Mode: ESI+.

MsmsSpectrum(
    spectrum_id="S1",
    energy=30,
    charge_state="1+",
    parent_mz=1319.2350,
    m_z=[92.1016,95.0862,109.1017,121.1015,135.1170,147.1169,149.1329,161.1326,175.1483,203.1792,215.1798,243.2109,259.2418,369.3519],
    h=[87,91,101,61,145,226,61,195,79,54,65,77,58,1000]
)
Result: Composition C90H160NO4+; not identified further. Another ion of the same compound would help confirm this. RT = 3.6 min

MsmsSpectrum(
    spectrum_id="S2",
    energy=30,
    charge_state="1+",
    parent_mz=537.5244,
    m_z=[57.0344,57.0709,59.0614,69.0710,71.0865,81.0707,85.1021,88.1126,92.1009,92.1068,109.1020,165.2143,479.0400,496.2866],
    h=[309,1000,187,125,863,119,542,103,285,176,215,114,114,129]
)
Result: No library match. No confident formula. By mass alone: 109.1020 C8H13+, 88.1126 C5H14N+, 85.1021 C6H13+, 81.0707 C6H9+, 71.0865 C5H11+, 69.0710 C5H9+, 59.0614 C2H7N2+, 57.0709 C4H9+, 57.0344 C3H5O+. RT = 3.7 min

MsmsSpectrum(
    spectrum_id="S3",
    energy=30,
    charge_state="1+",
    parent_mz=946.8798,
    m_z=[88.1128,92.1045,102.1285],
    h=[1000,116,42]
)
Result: Tentative composition C60H116NO6+. Confidence 0.74. RT = 3.6 min

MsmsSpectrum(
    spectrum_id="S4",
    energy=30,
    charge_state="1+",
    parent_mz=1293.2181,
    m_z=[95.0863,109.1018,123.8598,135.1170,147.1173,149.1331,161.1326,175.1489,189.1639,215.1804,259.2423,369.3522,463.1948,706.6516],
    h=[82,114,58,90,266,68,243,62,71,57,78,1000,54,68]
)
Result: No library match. No confident formula. By mass alone: 149.1331 C11H17+, 147.1173 C11H15+, 135.1170 C10H15+, 109.1018 C8H13+, 95.0863 C7H11+. RT = 3.6 min

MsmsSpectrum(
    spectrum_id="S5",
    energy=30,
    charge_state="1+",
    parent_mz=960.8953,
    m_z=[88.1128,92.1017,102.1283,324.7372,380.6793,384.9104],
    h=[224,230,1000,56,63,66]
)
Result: Tentative composition C61H118NO6+. Confidence 0.82. RT = 3.6 min

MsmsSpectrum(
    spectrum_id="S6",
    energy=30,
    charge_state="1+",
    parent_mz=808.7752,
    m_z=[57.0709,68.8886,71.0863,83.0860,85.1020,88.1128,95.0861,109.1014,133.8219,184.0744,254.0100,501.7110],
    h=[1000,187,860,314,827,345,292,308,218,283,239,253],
    annotation=["C4H9+","","C5H11+","C6H11+","C6H13+","","C7H11+","C8H13+","","C9H12O4+•","",""]
)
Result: Tentative composition C51H102NO5+. Confidence 0.81. RT = 3.7 min

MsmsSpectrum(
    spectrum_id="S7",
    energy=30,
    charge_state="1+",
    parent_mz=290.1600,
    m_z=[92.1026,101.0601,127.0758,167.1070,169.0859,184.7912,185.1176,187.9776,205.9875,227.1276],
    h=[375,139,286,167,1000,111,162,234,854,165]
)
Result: Tentative composition C13H24NO6+. The call may need more than this one scan. RT = 3.7 min

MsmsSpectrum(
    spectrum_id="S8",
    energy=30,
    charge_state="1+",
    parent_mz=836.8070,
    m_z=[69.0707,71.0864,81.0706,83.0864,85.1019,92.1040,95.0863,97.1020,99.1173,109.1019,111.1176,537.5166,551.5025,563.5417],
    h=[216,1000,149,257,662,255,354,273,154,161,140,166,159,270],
    annotation=["C5H9+","C5H11+","C6H9+","C6H11+","C6H13+","","C7H11+","C7H13+","C7H15+","C8H13+","C8H15+","","","C37H71O3+"]
)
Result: C53H106NO5+; most likely C53H102O5 as [M+NH4]+. No structure assigned. Confidence 0.86. RT = 3.7 min

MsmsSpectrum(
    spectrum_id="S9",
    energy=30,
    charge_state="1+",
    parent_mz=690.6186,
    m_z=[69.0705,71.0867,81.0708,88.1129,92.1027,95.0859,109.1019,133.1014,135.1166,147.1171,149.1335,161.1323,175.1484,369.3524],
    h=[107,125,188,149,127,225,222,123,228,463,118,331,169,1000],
    annotation=["C5H9+","C5H11+","C6H9+","","","C7H11+","C8H13+","C10H13+","","C11H15+","C11H17+","","C13H19+","C27H45+"]
)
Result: Probably CE 20:4, C47H76O2, as [M+NH4]+. Confidence 0.74. RT = 3.7 min

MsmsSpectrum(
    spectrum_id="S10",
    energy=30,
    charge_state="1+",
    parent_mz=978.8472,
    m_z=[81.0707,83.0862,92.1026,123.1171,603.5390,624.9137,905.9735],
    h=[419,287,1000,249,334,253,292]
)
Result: Composition C61H113NNaO6+; not identified further. Another ion of the same compound would help confirm this. Much of the strong signal is not assigned to this ion. RT = 3.6 min

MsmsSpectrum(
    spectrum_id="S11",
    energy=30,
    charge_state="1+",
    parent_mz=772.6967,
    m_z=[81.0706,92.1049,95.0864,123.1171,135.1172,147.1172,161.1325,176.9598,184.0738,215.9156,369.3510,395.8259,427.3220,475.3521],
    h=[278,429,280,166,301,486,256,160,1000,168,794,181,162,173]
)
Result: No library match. No confident formula. By mass alone: 147.1172 C11H15+, 135.1172 C10H15+, 123.1171 C9H15+, 95.0864 C7H11+, 81.0706 C6H9+. RT = 3.7 min

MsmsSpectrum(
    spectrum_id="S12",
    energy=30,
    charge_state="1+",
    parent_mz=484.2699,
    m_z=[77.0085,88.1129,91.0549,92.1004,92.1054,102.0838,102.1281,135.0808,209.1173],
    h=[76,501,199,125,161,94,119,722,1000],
    annotation=["","C5H14N+","C7H7+","","","","C6H16N+","C9H11O+",""]
)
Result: Tentative composition C28H38NO6+. Another ion of the same compound would help confirm this. Confidence 0.88. RT = 3.7 min

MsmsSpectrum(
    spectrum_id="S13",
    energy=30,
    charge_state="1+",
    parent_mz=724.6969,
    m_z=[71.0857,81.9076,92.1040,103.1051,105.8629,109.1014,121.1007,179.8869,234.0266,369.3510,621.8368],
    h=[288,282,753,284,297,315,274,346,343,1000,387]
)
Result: Tentative composition C49H90NO2+. Much of the strong signal is not assigned to this ion. RT = 3.7 min

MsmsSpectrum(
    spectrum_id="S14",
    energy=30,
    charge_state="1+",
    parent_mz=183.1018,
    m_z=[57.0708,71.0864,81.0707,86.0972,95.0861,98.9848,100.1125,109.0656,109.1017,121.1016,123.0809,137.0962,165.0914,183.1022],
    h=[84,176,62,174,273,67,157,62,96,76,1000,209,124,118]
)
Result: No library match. No confident formula. Neutral losses: C2H4O2 to 123.0809. By mass alone: 121.1016 C9H13+, 109.1017 C8H13+, 109.0656 C7H9O+, 95.0861 C7H11+, 81.0707 C6H9+, 71.0864 C5H11+, 57.0708 C4H9+. The spectrum may be mixed. RT = 3.7 min

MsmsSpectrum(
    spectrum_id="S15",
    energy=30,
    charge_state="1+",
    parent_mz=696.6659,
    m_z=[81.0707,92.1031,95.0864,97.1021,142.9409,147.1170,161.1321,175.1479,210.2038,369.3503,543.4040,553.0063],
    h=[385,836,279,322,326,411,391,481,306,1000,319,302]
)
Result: Composition C47H86NO2+; not identified further. RT = 3.7 min

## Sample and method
Species: Homo sapiens
Instrument: Thermo Q Exactive Orbitrap
Sample: method: positive ion mode, C18 reversed phase; strain: A375; extract: methanol; material: melanoma cells; chromatography: Reversed phase; Phenomenex Kinetex C18 (30 x 2.1mm,1.7 um)
Dataset: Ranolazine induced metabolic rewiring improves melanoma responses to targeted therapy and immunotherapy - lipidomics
